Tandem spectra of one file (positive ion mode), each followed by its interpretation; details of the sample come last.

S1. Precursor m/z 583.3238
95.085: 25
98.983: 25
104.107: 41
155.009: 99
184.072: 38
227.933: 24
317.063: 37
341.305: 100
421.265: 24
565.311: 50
Precursor loses H2O to 565.311. Small ions: 104.107 C5H14NO+, 95.085 C7H11+. Commonly read as 104.107 (choline), though other structures fit. RT = 330 s

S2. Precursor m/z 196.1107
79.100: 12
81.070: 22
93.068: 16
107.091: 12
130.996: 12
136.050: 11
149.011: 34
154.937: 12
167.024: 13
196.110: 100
Small ions: 81.070 C6H9+. RT = 333 s

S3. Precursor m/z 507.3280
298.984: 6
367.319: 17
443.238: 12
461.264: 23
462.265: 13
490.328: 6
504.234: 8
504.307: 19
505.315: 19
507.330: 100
Not annotated. RT = 331 s

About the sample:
Source: Mus musculus
MS platform: Bruker impact HD (Q-TOF)
Study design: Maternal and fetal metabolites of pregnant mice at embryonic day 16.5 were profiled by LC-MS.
Sample metadata: time: embryonic day 16.5
Study: Maternal and fetal metabolites GF/SPF E16.5 (mouse)
